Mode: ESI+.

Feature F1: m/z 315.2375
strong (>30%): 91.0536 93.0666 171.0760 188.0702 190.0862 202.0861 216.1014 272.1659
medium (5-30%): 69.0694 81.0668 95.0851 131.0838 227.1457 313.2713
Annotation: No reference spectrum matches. No confident formula. Low-mass fragments fit 95.0851 C7H11+, 91.0536 C7H7+, 69.0694 C5H9+. Possible markers: 91.0536 (benzyl or tropylium). Elutes at 10.7 min.

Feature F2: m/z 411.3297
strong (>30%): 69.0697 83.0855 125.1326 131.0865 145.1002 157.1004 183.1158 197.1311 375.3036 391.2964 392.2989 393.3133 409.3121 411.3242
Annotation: Ion formula probably C28H43O2+. Estimated probability 0.89. Elutes at 10.8 min.
Peak assignments: 411.3242: precursor | 393.3133: C28H41O+ loss of H2O | 375.3036: C28H39+ loss of 2 H2O | 197.1311: C15H17+ | 183.1158: C14H15+ | 157.1004: C12H13+ | 145.1002: C11H13+ | 125.1326: C9H17+ | 83.0855: C6H11+ | 69.0697: C5H9+

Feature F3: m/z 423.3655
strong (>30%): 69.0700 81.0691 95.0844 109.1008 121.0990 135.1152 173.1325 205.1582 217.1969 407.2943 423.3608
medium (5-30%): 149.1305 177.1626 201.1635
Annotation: Ion formula probably C30H47O+. Estimated probability 0.87. Elutes at 10.8 min.
Peak assignments: 423.3608: precursor | 205.1582: C14H21O+ | 201.1635: C15H21+ | 177.1626: C13H21+ | 173.1325: C13H17+ | 109.1008: C8H13+ | 95.0844: C7H11+ | 81.0691: C6H9+ | 69.0700: C5H9+

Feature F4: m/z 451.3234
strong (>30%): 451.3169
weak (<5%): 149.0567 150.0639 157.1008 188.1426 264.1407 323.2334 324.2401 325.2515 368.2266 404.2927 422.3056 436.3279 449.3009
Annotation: Ion formula C28H44NaO3+; adduct and structure open. This ion alone may not settle the call. Elutes at 10.9 min.

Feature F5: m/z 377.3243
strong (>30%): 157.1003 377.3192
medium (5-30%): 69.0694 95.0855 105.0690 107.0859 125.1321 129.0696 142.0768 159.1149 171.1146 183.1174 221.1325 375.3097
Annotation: Ion formula probably C28H41+. A better scan would help confirm this. Estimated probability 0.75. Elutes at 10.9 min.
Candidates, with the chance of each: 5,6-Epoxyergosterol, CC(C)C(C)C=CC(C)C1CCC2C3=CC4OC45CC(O)CCC5(C)C3CCC21C as [M+H-2H2O]+ (0.06) | Cc1c2c(cc3c1CCC1(C)C3CCC1C(C)C=CC(C)C(C)C)CCC=C2 as [M+H]+ (0.05) | CC(C)C(C)C=CC(C)C1CCC2C3=C(C(O)CC21C)C1(C)CCC(O)CC1=CC3 as [M+H-2H2O]+ (0.03) | none of these (0.86)
Peak assignments: 377.3192: precursor | 221.1325: C17H17+ | 183.1174: C14H15+ | 157.1003: C12H13+ | 142.0768: C11H10+• | 129.0696: C10H9+ | 125.1321: C9H17+ | 107.0859: C8H11+ | 105.0690: C8H9+ | 95.0855: C7H11+ | 69.0694: C5H9+

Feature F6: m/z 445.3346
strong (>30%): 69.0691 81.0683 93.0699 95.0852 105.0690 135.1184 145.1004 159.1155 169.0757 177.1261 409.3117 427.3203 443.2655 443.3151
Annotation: Likely formula C28H44O4 ([M+H]+, ion C28H45O4+). Estimated probability 0.84. Elutes at 10.9 min.
Candidates for C28H44O4 [M+H]+, with the chance of each: CC(C)C(C)C=CC(C)C1CCC2C1(C)CCC1C23OOC2(C=C3O)CC(O)CCC12C (0.07) | 3beta,5alpha,9alpha-trihydroxyergosta-7,22-dien-6-one, CC(C)C(C)C=CC(C)C1CCC2C3=CC(=O)C4(O)CC(O)CCC4(C)C3(O)CCC21C (0.05) | none of these (0.88)
Peak assignments: 427.3203: C28H43O3+ loss of H2O | 409.3117: C28H41O2+ loss of 2 H2O | 177.1261: C12H17O+ | 159.1155: C12H15+ | 145.1004: C11H13+ | 105.0690: C8H9+ | 95.0852: C7H11+ | 93.0699: C7H9+ | 69.0691: C5H9+

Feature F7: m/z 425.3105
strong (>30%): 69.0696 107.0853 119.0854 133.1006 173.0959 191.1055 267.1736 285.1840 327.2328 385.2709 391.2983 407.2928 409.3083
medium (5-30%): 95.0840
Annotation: Ion formula probably C28H41O3+. Estimated probability 0.59. Elutes at 11.0 min.
Peak assignments: 407.2928: C28H39O2+ loss of H2O | 385.2709: C25H37O3+ loss of C3H4 | 327.2328: C22H31O2+ loss of C6H10O | 285.1840: C19H25O2+ | 267.1736: C19H23O+ | 191.1055: C12H15O2+ | 173.0959: C12H13O+ | 119.0854: C9H11+ | 107.0853: C8H11+ | 69.0696: C5H9+

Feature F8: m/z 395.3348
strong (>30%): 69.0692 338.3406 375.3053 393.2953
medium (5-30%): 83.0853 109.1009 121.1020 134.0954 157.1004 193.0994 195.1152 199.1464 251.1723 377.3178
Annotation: Ion formula probably C28H43O+. Elutes at 11.0 min.

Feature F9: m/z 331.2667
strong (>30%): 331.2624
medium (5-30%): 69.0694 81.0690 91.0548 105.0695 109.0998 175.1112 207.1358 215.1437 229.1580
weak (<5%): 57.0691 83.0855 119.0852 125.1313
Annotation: Likely formula C22H34O2 ([M+H]+, ion C22H35O2+). Estimated probability 0.79. Elutes at 11.0 min.
Peak assignments: 331.2624: precursor | 229.1580: C16H21O+ | 215.1437: C15H19O+ | 175.1112: C12H15O+ | 125.1313: C9H17+ | 119.0852: C9H11+ | 105.0695: C8H9+ | 91.0548: C7H7+ | 83.0855: C6H11+ | 81.0690: C6H9+ | 69.0694: C5H9+ | 57.0691: C4H9+

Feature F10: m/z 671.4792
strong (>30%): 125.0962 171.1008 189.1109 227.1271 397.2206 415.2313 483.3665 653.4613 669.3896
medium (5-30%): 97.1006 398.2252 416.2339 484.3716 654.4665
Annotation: Ion formula probably C37H67O10+. Elutes at 11.1 min.
Peak assignments: 653.4613: C37H65O9+ loss of H2O | 483.3665: C28H51O6+ | 415.2313: C21H35O8+ | 397.2206: C21H33O7+ | 227.1271: C12H19O4+ | 189.1109: C9H17O4+ | 171.1008: C9H15O3+ | 125.0962: C8H13O+ | 97.1006: C7H13+

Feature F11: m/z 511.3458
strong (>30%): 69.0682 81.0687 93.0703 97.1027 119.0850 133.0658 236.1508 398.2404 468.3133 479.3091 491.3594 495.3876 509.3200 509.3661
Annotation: Ion formula probably C30H48NaO5+. A better scan would help confirm this. Elutes at 11.2 min.

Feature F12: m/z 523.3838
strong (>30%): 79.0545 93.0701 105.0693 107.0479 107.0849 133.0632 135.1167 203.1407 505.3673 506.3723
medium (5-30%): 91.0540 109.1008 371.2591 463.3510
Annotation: Ion formula probably C34H51O4+. Estimated probability 0.73. Elutes at 11.3 min.
Peak assignments: 505.3673: C34H49O3+ loss of H2O | 371.2591: C24H35O3+ | 135.1167: C10H15+ | 109.1008: C8H13+ | 107.0849: C8H11+ | 107.0479: C7H7O+ | 105.0693: C8H9+ | 93.0701: C7H9+ | 91.0540: C7H7+ | 79.0545: C6H7+

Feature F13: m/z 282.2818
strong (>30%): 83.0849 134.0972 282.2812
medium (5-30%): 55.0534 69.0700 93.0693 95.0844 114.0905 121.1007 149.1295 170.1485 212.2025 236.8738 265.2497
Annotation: Ion formula C18H36NO+; adduct and structure open. Elutes at 11.3 min.

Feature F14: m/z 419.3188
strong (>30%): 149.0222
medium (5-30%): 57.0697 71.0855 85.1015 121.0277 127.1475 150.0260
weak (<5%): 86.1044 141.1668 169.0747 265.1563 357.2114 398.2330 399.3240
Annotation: Likely formula C26H42O4 ([M+H]+, ion C26H43O4+). Estimated probability 0.74. Elutes at 11.4 min.
Candidates for C26H42O4 [M+H]+, with the chance of each: Maxacalcitol, C=C1C(=CC=C2CCCC3(C)C2CCC3C(C)OCCC(C)(C)O)CC(O)CC1O (0.22) | Diisononyl phthalate, CC(C)CCCCCCOC(=O)c1ccccc1C(=O)OCCCCCCC(C)C (0.06) | Octyl decyl phthalate, CCCCCCCCCCOC(=O)c1ccccc1C(=O)OCCCCCCCC (0.04) | none of these (0.68)
Peak assignments: 149.0222: C8H5O3+ | 127.1475: C9H19+ | 121.0277: C7H5O2+ | 85.1015: C6H13+ | 71.0855: C5H11+ | 57.0697: C4H9+

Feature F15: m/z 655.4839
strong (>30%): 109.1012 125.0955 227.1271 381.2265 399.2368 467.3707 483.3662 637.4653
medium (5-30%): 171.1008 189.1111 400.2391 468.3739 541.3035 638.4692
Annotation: Ion formula probably C37H67O9+. Elutes at 11.4 min.
Peak assignments: 637.4653: C37H65O8+ loss of H2O | 483.3662: C28H51O6+ | 467.3707: C28H51O5+ | 399.2368: C21H35O7+ | 381.2265: C21H33O6+ | 227.1271: C12H19O4+ | 189.1111: C9H17O4+ | 171.1008: C9H15O3+ | 125.0955: C8H13O+ | 109.1012: C8H13+

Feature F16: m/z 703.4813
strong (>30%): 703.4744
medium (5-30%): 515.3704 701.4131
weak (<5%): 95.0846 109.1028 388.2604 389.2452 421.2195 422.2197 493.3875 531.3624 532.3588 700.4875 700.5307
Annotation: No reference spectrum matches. No confident formula. Low-mass fragments fit 95.0846 C7H11+. Elutes at 11.4 min.

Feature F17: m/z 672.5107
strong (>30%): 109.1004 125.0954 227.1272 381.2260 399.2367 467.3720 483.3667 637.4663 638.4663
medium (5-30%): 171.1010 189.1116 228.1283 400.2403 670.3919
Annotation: Ion formula probably C37H70NO9+. Elutes at 11.4 min.
Peak assignments: 637.4663: C37H65O8+ loss of H2O + NH3 | 483.3667: C28H51O6+ | 467.3720: C28H51O5+ | 399.2367: C21H35O7+ | 227.1272: C12H19O4+ | 189.1116: C9H17O4+ | 171.1010: C9H15O3+ | 125.0954: C8H13O+ | 109.1004: C8H13+

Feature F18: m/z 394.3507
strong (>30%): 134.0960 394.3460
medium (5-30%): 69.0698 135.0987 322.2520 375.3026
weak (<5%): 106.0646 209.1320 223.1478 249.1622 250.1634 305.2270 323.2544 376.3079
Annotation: [M+H]+ of C28H43N; best candidate, uncertain: DODPA, CC(C)(C)CC(C)(C)c1ccc(Nc2ccc(C(C)(C)CC(C)(C)C)cc2)cc1. A better scan would help confirm this. Estimated probability 0.66. Elutes at 11.5 min.
Candidates for C28H43N [M+H]+, with the chance of each: DODPA, CC(C)(C)CC(C)(C)c1ccc(Nc2ccc(C(C)(C)CC(C)(C)C)cc2)cc1 (0.66) | CCCCCC(C)(C)c1ccc(Nc2ccc(C(C)(C)CCCCC)cc2)cc1 (0.11) | CCC(C)(C)C(C)(C)c1ccc(Nc2ccc(C(C)(C)C(C)(C)CC)cc2)cc1 (0.04) | none of these (0.19)
Peak assignments: 394.3460: precursor | 322.2520: C23H32N+ loss of C5H12 | 209.1320: C16H17+ | 134.0960: C9H12N+ | 106.0646: C7H8N+ | 69.0698: C5H9+

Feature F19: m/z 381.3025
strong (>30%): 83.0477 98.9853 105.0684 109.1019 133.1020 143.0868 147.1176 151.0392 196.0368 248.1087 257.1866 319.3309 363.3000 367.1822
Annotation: Ion formula probably C21H42NaO4+. This ion alone may not settle the call. Elutes at 11.5 min.

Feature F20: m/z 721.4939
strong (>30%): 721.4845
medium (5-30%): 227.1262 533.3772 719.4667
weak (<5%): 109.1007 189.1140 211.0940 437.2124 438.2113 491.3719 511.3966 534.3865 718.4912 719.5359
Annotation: Likely formula C39H70O10 ([M+Na]+, ion C39H70NaO10+). This ion alone may not settle the call. Estimated probability 0.81. Elutes at 11.6 min.
Peak assignments: 721.4845: precursor | 533.3772: C30H54NaO6+ | 437.2124: C21H34NaO8+ | 211.0940: C9H16NaO4+ | 109.1007: C8H13+

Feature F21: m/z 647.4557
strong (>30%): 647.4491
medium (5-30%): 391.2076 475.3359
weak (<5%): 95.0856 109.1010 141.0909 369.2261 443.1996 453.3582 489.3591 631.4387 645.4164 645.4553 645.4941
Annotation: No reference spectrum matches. Ranked ion formulas (unconfirmed): C36H64NaO8+, score 0.10. Low-mass fragments fit 109.1010 C8H13+, 95.0856 C7H11+. Elutes at 11.6 min.

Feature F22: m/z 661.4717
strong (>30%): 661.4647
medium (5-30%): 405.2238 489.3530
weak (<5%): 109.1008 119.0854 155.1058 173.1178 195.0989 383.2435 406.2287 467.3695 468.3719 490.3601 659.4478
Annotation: Ion formula probably C37H66NaO8+. Elutes at 11.7 min.
Peak assignments: 661.4647: precursor | 405.2238: C21H34NaO6+ | 383.2435: C21H35O6+ | 195.0989: C9H16NaO3+ | 173.1178: C9H17O3+ | 155.1058: C9H15O2+ | 119.0854: C9H11+ | 109.1008: C8H13+

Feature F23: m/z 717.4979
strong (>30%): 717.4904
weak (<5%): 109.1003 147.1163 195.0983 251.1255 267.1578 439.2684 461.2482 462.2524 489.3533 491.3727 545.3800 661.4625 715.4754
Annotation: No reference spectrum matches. No confident formula. Low-mass fragments fit 147.1163 C11H15+, 109.1003 C8H13+. Elutes at 11.7 min.

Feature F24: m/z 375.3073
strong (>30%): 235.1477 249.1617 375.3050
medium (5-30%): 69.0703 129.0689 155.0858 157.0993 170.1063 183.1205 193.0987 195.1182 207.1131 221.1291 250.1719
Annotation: Ion formula probably C28H39+. A better scan would help confirm this. Elutes at 11.7 min.

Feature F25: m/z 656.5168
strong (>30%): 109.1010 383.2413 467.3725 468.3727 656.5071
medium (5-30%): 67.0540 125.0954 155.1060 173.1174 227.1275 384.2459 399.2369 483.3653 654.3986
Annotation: Ion formula probably C37H70NO8+. This ion alone may not settle the call. Estimated probability 0.72. Elutes at 11.8 min.
Peak assignments: 656.5071: precursor | 483.3653: C28H51O6+ | 467.3725: C28H51O5+ | 399.2369: C21H35O7+ | 383.2413: C21H35O6+ | 227.1275: C12H19O4+ | 173.1174: C9H17O3+ | 155.1060: C9H15O2+ | 125.0954: C8H13O+ | 109.1010: C8H13+ | 67.0540: C5H7+

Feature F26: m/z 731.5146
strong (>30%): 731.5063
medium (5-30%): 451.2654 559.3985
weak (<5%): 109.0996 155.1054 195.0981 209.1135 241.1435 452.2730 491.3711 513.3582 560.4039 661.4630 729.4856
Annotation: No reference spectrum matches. No confident formula. Elutes at 11.8 min.

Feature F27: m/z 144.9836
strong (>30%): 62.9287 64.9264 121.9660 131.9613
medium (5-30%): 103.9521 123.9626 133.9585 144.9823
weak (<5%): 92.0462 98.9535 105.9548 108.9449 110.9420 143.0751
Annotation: Likely inorganic or metal-containing ion. Estimated probability 0.80. Elutes at 11.8 min.

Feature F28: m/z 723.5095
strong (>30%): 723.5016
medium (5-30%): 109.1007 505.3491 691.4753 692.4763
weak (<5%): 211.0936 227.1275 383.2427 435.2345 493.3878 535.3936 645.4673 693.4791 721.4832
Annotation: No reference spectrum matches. No confident formula. Mass differences fit CH4O to 691.4753. Low-mass fragments fit 109.1007 C8H13+. Elutes at 11.8 min.

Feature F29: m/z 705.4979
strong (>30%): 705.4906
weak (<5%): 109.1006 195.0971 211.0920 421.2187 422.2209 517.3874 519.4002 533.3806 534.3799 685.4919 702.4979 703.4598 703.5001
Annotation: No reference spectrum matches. No confident formula. Low-mass fragments fit 109.1006 C8H13+. Elutes at 11.9 min.

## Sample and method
Organism or sample type: Stachybotrys
Instrument: Xevo G2 Q-Tof
Study design: Saprobic Stachybotrys fungi isolated from semi-arid regions of Brazil were cultured with different additives, likely to induce spirolactam/spirolactone metabolites. Each treatment has a matching blank (medium) sample.
This injection: treatment: SAHA (HDAC inhibitor)
Title: Stachybotrys at
Keywords: spirolactans
